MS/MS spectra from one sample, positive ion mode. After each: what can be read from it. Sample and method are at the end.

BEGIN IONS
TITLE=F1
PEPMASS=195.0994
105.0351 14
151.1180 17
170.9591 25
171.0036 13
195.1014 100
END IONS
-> Tentative composition C11H15O3+. Possibly formed in the source. tR 1.0 min.

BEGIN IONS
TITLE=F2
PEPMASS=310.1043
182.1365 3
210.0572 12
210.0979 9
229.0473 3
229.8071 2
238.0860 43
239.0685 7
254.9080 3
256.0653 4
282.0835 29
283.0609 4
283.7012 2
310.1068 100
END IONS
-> Formula candidates: C16H17NNaO4+, score 0.09. tR 2.5 min.

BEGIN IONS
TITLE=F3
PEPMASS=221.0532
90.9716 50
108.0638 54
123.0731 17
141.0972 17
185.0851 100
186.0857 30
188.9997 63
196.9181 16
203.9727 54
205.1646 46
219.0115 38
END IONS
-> Neutral losses: SO3 to 141.0972. Fragments with one fitting formula: 108.0638 C3H10NO3+. tR 2.7 min.

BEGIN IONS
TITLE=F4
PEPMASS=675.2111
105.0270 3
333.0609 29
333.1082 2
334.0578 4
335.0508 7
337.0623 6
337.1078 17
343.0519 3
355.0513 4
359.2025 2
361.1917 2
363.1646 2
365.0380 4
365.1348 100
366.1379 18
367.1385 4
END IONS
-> Formula candidates: C29H39O18+, score 0.66. The first would be C29H38O18 as [M+H]+. If C29H39O18+: fragment formulas: 337.1078 C20H17O5+, 333.0609 C16H13O8+. tR 3.4 min.

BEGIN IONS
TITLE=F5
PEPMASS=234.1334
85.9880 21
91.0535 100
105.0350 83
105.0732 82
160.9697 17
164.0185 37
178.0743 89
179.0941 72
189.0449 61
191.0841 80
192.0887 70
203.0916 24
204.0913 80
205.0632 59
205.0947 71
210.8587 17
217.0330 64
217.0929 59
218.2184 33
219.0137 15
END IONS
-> Neutral losses: CH5N to 203.0916, C3H6 to 192.0887. tR 4.1 min.

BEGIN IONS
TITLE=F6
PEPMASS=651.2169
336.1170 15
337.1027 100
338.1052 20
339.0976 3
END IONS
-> Composition C36H36NaO10+; not identified further. This scan alone may not settle the call. Estimated probability 0.90. tR 5.3 min.

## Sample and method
Acquired on: maXis
Method: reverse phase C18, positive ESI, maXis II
Run type: pooled QC
Study: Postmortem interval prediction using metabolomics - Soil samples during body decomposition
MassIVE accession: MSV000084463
